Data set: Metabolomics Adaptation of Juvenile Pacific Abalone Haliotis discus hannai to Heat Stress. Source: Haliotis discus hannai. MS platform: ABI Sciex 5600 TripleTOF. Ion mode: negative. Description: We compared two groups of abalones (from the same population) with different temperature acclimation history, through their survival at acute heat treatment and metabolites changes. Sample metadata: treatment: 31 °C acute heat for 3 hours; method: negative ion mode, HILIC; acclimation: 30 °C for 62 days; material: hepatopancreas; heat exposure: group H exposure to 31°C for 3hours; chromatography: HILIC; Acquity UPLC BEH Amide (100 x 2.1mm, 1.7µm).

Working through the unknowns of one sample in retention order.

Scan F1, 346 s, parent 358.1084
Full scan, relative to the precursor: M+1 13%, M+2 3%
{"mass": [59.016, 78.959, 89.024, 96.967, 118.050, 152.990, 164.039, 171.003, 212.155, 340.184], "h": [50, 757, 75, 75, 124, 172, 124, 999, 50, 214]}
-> Low-mass fragments fit 118.050 C4H8NO3-, 89.024 C3H5O3-. No confident formula. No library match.

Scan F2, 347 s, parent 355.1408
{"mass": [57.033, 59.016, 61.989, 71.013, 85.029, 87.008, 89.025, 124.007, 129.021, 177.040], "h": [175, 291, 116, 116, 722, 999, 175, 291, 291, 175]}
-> Low-mass fragments fit 89.025 C3H5O3-, 71.013 C3H3O2-, 59.016 C2H3O2-, 57.033 C3H5O-. Commonly read as 89.025 (lactate), though other structures fit. No confident formula. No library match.

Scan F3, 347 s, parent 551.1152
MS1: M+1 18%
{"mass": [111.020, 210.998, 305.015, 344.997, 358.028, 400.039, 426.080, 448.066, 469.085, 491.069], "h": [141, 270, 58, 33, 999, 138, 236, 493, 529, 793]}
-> Ranked ion formulas (unconfirmed): C15H29N4O14P2- (98% of fragment height). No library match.

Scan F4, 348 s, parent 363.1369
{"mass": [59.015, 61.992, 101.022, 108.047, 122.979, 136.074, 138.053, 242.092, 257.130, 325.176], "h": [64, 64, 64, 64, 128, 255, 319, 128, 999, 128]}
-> Low-mass fragments fit 59.015 C2H3O2-. Ranked ion formulas (unconfirmed): C18H23N2O4S- (80% of fragment height). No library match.

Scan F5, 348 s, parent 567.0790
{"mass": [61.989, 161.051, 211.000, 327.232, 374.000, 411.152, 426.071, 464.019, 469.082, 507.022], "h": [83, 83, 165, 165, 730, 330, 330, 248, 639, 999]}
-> Ranked ion formulas (unconfirmed): C25H19N4O10S- (72% of fragment height). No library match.

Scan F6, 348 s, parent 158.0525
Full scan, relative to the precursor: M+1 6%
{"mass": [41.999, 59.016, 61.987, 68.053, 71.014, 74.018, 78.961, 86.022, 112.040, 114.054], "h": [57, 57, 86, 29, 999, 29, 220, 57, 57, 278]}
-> No confident formula. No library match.

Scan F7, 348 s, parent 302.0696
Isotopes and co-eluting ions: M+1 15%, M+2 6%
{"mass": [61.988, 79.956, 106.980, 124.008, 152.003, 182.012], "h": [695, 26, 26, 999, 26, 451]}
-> Ranked ion formulas (unconfirmed): C12H16NO6S- (79% of fragment height); C14H13N3O3P- (84% of fragment height). Under C12H16NO6S-: peaks explained: 182.012 C7H4NO5-, 124.008 C2H6NO3S-. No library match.

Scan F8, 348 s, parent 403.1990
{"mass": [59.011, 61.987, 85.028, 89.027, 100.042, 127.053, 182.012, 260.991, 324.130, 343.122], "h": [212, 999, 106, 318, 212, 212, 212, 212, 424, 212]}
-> Low-mass fragments fit 100.042 C4H6NO2-. No confident formula. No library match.

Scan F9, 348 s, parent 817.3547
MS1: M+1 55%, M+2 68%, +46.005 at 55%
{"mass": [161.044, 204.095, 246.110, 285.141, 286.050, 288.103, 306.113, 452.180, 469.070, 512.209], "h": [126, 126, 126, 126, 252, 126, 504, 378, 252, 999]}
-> No confident formula. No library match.

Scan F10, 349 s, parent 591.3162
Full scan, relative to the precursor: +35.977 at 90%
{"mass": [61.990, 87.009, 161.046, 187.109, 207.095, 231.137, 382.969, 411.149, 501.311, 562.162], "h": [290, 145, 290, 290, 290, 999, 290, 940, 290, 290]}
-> Low-mass fragments fit 87.009 C3H3O3-. No confident formula. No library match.

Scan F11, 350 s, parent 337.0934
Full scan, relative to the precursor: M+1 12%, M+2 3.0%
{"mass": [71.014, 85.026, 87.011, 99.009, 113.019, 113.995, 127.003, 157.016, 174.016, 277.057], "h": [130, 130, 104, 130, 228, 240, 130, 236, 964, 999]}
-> Low-mass fragments fit 71.014 C3H3O2-. No confident formula. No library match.

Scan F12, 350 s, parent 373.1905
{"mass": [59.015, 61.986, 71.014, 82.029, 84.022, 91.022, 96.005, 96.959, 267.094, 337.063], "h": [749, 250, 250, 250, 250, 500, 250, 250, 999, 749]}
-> Low-mass fragments fit 71.014 C3H3O2-, 59.015 C2H3O2-. No confident formula. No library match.

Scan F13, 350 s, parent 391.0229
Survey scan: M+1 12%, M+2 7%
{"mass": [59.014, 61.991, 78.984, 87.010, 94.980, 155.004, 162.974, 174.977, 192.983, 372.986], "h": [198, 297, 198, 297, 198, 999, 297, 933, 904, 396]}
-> Low-mass fragments fit 87.010 C3H3O3-, 59.014 C2H3O2-. No confident formula. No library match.

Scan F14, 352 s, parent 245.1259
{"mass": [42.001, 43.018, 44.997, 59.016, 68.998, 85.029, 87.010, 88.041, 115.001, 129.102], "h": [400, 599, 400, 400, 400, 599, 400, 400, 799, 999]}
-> Low-mass fragments fit 88.041 C3H6NO2-, 59.016 C2H3O2-, 43.018 C2H3O-. No confident formula. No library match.

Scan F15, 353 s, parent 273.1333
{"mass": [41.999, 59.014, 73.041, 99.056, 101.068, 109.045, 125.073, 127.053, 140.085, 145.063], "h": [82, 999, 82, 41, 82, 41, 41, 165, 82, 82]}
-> Low-mass fragments fit 73.041 C2H5N2O-, 59.014 C2H3O2-. No confident formula. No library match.

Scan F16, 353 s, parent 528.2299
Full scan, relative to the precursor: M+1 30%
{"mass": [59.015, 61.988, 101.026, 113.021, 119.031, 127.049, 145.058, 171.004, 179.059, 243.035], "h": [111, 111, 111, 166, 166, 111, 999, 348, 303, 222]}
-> Low-mass fragments fit 59.015 C2H3O2-. No confident formula. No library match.

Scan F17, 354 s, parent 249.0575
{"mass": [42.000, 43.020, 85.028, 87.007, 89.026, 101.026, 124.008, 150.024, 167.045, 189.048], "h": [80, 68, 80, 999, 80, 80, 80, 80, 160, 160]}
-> Losses from the precursor: C6H10O5 to 87.007. Low-mass fragments fit 43.020 C2H3O-. No confident formula. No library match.

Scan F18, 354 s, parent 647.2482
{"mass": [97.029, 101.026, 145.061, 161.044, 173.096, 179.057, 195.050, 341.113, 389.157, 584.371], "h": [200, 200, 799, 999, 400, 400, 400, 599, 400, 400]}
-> Low-mass fragments fit 145.061 C5H9N2O3-. No confident formula. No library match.

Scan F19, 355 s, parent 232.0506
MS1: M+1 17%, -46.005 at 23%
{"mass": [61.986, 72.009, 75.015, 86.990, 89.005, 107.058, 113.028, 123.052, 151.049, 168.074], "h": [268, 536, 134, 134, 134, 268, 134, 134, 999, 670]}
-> Low-mass fragments fit 72.009 C2H2NO2-. No confident formula. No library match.

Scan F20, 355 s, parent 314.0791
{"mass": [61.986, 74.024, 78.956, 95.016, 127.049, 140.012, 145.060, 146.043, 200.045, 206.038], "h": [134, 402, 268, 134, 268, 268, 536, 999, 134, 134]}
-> No confident formula. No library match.

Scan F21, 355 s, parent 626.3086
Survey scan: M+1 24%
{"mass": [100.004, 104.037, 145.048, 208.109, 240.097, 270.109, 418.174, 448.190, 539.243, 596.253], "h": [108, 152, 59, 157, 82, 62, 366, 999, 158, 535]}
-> Ion formula probably C34H40N7O5-. Confidence 0.52.
Peak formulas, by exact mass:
  100.004: C3H2NO3-
  104.037: C3H6NO3-
  270.109: C11H16N3O5-
  418.174: C26H20N5O-
  539.243: C30H31N6O4- (loss of C4H9NO)

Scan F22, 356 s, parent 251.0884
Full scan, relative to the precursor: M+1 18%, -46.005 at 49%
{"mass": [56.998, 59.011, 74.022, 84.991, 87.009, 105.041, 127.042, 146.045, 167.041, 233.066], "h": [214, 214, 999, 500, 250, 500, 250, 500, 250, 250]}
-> Low-mass fragments fit 87.009 C3H3O3-, 56.998 C2HO2-. No confident formula. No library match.

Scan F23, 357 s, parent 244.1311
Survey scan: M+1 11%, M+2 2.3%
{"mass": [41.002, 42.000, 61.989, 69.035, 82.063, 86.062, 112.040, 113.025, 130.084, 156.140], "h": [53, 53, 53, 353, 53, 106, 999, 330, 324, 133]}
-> Low-mass fragments fit 86.062 C4H8NO-, 41.002 C2HO-. Ranked ion formulas (unconfirmed): C10H18N3O4- (74% of fragment height). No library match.

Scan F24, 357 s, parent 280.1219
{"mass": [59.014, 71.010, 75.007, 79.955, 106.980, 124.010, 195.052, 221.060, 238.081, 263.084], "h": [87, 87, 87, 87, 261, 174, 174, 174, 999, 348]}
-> Low-mass fragments fit 59.014 C2H3O2-. No confident formula. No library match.

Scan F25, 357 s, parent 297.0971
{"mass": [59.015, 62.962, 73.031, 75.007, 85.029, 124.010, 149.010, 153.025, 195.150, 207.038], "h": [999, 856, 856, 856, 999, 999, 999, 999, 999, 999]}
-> Ion formula probably C14H17O7-. Much of the strong signal is not assigned to this ion.

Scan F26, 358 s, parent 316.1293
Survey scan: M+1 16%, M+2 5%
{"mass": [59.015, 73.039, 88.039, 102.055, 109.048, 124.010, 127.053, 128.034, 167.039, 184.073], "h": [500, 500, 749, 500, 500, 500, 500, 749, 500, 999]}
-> Low-mass fragments fit 88.039 C3H6NO2-, 59.015 C2H3O2-. No confident formula. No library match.

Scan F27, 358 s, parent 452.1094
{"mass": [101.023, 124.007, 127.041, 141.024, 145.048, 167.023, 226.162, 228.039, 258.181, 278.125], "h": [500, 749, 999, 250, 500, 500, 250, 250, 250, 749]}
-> Ranked ion formulas (unconfirmed): C20H20F2N3O5S- (79% of fragment height). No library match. The spectrum may be mixed.

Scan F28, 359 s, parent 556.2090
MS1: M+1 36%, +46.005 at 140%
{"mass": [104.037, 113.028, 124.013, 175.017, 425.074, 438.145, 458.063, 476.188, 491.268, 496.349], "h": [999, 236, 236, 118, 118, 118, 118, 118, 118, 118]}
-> Ranked ion formulas (unconfirmed): C29H35FN3O3S2- (57% of fragment height). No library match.

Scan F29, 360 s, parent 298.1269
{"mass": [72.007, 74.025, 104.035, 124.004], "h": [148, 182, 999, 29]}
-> Low-mass fragments fit 104.035 C3H6NO3-, 74.025 C2H4NO2-. Commonly read as 74.025 (glycinate), though other structures fit. No confident formula. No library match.

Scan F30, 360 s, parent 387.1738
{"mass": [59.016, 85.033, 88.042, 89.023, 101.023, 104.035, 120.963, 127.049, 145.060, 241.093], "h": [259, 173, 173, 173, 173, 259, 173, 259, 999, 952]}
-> Low-mass fragments fit 104.035 C3H6NO3-, 88.042 C3H6NO2-, 59.016 C2H3O2-. No confident formula. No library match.
